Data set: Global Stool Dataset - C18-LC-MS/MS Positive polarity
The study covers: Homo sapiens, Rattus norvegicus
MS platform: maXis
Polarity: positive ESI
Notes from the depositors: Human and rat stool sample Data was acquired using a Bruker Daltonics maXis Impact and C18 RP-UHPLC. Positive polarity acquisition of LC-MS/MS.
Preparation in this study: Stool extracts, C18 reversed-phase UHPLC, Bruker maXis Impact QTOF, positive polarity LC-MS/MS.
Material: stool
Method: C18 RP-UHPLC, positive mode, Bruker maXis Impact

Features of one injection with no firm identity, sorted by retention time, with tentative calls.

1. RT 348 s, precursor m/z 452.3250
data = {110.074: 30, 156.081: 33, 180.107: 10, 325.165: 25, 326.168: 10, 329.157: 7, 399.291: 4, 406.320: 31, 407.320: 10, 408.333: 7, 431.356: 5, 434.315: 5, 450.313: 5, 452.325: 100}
Neutral losses: H2O to 434.315, CO2 to 408.333, CH2O2 to 406.320. By mass alone: 156.081 C11H10N+. Formula: undetermined. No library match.

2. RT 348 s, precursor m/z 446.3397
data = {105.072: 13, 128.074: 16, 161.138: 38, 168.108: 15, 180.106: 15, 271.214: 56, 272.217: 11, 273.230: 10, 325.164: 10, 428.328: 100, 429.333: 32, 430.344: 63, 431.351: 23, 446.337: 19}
Neutral losses: H2O to 428.328. Formula: undetermined. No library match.

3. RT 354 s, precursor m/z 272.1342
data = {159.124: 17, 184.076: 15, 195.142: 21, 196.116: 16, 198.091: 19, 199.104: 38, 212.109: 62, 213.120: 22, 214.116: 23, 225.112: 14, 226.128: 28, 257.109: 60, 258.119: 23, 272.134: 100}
Neutral losses: CH2O2 to 226.128. Formula: undetermined. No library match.

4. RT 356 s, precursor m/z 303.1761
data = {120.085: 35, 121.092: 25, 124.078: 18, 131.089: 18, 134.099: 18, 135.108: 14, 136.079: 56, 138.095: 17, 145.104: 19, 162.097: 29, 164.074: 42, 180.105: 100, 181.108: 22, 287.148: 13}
Best ion formula, uncertain: C11H23N6O4+. The call may need more than this one scan. Much of the strong signal is not assigned to this ion.

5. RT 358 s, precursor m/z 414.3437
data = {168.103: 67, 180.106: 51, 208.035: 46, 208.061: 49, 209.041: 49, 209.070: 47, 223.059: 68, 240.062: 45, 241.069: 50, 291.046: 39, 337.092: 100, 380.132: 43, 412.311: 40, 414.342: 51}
Formula: undetermined. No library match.

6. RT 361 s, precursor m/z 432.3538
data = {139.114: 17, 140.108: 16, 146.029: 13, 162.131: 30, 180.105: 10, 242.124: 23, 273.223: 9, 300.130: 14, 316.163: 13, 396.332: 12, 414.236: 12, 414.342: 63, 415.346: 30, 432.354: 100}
Neutral losses: H2O to 414.342, 2 H2O to 396.332. Formula: undetermined. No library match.

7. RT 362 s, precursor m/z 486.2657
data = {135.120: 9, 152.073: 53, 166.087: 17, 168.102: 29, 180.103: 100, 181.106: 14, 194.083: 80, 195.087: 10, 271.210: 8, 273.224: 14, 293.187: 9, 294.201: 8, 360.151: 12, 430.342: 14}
Formula: undetermined. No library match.

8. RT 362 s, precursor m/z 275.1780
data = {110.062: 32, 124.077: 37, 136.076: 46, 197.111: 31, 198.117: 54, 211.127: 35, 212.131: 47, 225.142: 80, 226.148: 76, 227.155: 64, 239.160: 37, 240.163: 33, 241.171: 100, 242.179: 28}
Probably not a sample metabolite as such: calcium adduct ion, CaC13H28N2Na+. Estimated probability 0.65.

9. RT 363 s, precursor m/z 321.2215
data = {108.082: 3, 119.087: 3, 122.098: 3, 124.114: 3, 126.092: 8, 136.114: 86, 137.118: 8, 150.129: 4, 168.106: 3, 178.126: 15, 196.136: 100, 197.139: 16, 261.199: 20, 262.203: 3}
Neutral losses: C2H4O2 to 261.199. Formula: undetermined. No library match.

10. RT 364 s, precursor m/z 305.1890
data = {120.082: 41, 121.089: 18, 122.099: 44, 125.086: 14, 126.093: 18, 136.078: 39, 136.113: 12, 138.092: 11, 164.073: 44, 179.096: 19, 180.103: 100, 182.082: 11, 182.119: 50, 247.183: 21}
By mass alone: 138.092 C8H12NO+, 136.113 C9H14N+. Formula: undetermined. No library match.

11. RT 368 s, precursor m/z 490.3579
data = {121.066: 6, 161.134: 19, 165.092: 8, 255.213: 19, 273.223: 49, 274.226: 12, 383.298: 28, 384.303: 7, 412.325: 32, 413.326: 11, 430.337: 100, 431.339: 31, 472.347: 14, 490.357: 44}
Neutral losses: H2O to 472.347, C2H4O2 to 430.337. Formula: undetermined. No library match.

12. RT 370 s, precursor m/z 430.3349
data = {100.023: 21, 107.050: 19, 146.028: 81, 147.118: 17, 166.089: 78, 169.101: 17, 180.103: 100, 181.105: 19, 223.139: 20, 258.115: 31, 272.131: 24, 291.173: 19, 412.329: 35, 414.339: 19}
Best ion formula, uncertain: C27H44NO3+. A better scan would help confirm this. Much of the strong signal is not assigned to this ion.

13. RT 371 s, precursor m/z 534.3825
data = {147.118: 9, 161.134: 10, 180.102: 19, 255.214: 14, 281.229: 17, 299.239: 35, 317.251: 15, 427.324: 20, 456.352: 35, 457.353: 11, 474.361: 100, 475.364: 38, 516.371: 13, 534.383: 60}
Neutral losses: H2O to 516.371, C2H4O2 to 474.361. Candidate ion formulas, none certain: C28H56NO6S+, score 0.71. Top candidate: [M+H]+ of C28H55NO6S. If C28H56NO6S+: assigned ions: 516.371 C28H54NO5S+, 474.361 C26H52NO4S+, 456.352 C26H50NO3S+, 427.324 C25H47O3S+, 317.251 C18H37O2S+, 299.239 C18H35OS+, 281.229 C18H33S+, 255.214 C16H31S+, 180.102 C10H14NO2+, 161.134 C9H21S+, 147.118 C11H15+. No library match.

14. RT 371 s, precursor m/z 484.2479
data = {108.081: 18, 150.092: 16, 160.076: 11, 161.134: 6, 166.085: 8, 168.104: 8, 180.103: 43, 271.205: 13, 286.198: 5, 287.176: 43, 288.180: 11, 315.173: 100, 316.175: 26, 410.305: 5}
By mass alone: 150.092 C9H12NO+, 108.081 C7H10N+. Formula: undetermined. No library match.

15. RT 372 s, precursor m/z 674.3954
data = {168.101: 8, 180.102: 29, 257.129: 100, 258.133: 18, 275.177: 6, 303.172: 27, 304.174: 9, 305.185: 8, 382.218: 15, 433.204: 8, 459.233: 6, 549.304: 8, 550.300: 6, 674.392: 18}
Best ion formula, uncertain: C38H52N5O6+. Estimated probability 0.73.
Fragment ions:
168.101: C9H14NO2+
180.102: C10H14NO2+
257.129: C15H17N2O2+
275.177: C21H23+
303.172: C22H23O+
305.185: C17H25N2O3+
433.204: C21H29N4O6+
549.304: C31H41N4O5+
674.392: C38H52N5O6+ (precursor)

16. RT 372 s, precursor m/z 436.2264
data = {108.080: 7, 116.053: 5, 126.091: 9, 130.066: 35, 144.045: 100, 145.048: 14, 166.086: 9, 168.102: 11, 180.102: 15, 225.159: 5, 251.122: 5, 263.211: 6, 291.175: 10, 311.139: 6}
Best ion formula, uncertain: C25H30N3O4+. Estimated probability 0.51.
Fragment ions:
108.080: C7H10N+
126.091: C7H12NO+
130.066: C9H8N+
144.045: C9H6NO+
166.086: C9H12NO2+
168.102: C9H14NO2+
180.102: C10H14NO2+
225.159: C12H21N2O2+
291.175: C21H23O+
311.139: C18H19N2O3+

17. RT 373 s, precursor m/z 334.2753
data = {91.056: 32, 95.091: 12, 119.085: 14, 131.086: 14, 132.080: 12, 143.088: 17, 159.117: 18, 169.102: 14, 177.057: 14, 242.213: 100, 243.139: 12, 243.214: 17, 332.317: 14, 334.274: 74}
C21H36NO2+; most likely C21H35NO2 as [M+H]+. No structure assigned. A better scan would help confirm this. Estimated probability 0.76.
Fragment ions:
119.085: C9H11+
131.086: C10H11+
132.080: C9H10N+
159.117: C12H15+
169.102: C13H13+
242.213: C14H28NO2+ loss of C7H8
334.274: C21H36NO2+ (precursor)

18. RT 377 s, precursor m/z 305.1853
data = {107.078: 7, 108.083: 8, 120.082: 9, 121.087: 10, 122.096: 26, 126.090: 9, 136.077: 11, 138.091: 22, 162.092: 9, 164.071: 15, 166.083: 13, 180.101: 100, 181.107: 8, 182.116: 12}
C17H25N2O3+; most likely C17H24N2O3 as [M+H]+. No structure assigned. A better scan would help confirm this. Estimated probability 0.79.
Fragment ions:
121.087: C5H13O3+
122.096: C8H12N+
126.090: C7H12NO+
136.077: C8H10NO+
138.091: C8H12NO+
162.092: C10H12NO+
164.071: C9H10NO2+
180.101: C10H14NO2+
182.116: C10H16NO2+

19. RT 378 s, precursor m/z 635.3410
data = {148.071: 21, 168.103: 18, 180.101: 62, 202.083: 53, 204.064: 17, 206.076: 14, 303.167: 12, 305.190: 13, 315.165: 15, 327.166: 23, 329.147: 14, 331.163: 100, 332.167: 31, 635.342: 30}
Best ion formula, uncertain: C33H48N4NaO7+. Estimated probability 0.72.
Fragment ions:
148.071: C4H10N3O3+
180.101: C10H14NO2+
206.076: C6H12N3O5+
305.190: C22H25O+
635.342: C33H48N4NaO7+ (precursor)

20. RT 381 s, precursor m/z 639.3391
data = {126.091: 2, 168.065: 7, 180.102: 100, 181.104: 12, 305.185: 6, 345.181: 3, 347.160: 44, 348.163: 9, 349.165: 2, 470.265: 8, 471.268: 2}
C34H47N4O8+; most likely C34H46N4O8 as [M+H]+. No structure assigned. Estimated probability 0.77.
Fragment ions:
168.065: C8H10NO3+
180.102: C10H14NO2+
305.185: C17H25N2O3+
347.160: C18H23N2O5+

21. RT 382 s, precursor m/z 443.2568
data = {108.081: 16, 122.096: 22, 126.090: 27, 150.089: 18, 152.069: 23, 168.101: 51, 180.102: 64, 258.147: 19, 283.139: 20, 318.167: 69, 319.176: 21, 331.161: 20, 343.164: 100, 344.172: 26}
By mass alone: 122.096 C8H12N+, 108.081 C7H10N+. Formula: undetermined. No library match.

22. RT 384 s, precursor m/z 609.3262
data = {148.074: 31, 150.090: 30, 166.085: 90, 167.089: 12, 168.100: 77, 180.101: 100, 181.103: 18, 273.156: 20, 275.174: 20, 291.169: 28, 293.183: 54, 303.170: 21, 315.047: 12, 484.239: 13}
C33H45N4O7+; most likely C33H44N4O7 as [M+H]+. No structure assigned. Estimated probability 0.84.
Possible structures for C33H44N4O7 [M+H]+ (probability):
CCC1=C(C)C(Cc2[nH]c(Cc3[nH]c(CC4NC(=O)C(C)=C4CCO)c(C)c3CCC(=O)O)c(CCC(=O)O)c2C)NC1=O 0.10
something else 0.90
Fragment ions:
150.090: C9H12NO+
166.085: C9H12NO2+
180.101: C10H14NO2+
273.156: C11H21N4O4+
275.174: C16H23N2O2+
291.169: C16H23N2O3+
303.170: C17H23N2O3+
315.047: C16H11O7+

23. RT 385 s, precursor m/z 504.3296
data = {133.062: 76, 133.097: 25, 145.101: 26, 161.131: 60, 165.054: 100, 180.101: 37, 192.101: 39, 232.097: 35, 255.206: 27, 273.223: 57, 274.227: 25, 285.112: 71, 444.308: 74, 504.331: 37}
C29H46NO6+; most likely C29H45NO6 as [M+H]+. No structure assigned. A better scan would help confirm this. Estimated probability 0.90.
Possible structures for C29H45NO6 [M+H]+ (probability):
CC(=O)OC1CC(C(=O)O)CNC12OC1CC3C4CCC5CC(O)CCC5(C)C4CCC3(C)C1C2C (in silico) 0.10
something else 0.90
Fragment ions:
145.101: C11H13+
161.131: C12H17+
165.054: C9H9O3+
180.101: C10H14NO2+
192.101: C11H14NO2+
232.097: C13H14NO3+
444.308: C27H42NO4+ loss of C2H4O2
504.331: C29H46NO6+ (precursor)

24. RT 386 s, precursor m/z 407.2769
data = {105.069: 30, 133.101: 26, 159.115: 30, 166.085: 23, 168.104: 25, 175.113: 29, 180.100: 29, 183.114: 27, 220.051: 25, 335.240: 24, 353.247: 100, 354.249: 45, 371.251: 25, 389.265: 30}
Composition C24H39O5+; not identified further.

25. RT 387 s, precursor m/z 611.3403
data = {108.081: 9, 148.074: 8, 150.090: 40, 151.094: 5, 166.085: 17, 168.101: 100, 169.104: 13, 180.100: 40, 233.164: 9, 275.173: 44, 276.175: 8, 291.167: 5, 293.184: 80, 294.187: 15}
Best ion formula, uncertain: C33H47N4O7+. Estimated probability 0.85.
Fragment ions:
108.081: C7H10N+
150.090: C9H12NO+
168.101: C9H14NO2+
233.164: C14H21N2O+
293.184: C16H25N2O3+

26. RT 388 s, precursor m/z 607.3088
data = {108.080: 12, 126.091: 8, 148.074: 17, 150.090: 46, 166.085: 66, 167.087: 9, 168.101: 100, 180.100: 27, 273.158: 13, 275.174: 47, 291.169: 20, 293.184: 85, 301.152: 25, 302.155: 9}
C33H43N4O7+; most likely C33H42N4O7 as [M+H]+. No structure assigned. Estimated probability 0.74.
Fragment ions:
108.080: C7H10N+
126.091: C7H12NO+
166.085: C9H12NO2+
168.101: C9H14NO2+
273.158: C16H21N2O2+
275.174: C16H23N2O2+
291.169: C16H23N2O3+
293.184: C16H25N2O3+

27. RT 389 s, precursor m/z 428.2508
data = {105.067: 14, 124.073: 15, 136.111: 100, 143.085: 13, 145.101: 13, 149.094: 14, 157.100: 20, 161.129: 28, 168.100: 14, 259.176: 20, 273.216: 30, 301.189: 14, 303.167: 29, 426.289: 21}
By mass alone: 157.100 C12H13+, 145.101 C11H13+, 136.111 C9H14N+. Formula: undetermined. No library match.

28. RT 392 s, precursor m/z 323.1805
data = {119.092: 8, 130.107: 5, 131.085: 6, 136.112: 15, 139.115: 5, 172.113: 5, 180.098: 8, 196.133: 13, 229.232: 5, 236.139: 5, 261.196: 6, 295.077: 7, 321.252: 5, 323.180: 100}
By mass alone: 136.112 C9H14N+, 131.085 C10H11+. Formula: undetermined. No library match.

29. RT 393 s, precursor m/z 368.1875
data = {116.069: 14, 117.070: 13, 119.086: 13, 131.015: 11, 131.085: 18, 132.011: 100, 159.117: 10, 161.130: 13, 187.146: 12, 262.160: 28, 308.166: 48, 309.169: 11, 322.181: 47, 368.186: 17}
C19H30NO4S+; most likely C19H29NO4S as [M+H]+. No structure assigned. Estimated probability 0.89.
Fragment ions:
116.069: C5H10NO2+
117.070: C9H9+
119.086: C9H11+
131.015: C5H7O2S+
131.085: C10H11+
132.011: C4H6NO2S+
159.117: C12H15+
308.166: C17H26NO2S+ loss of C2H4O2
322.181: C18H28NO2S+ loss of CH2O2
368.186: C19H30NO4S+ (precursor)
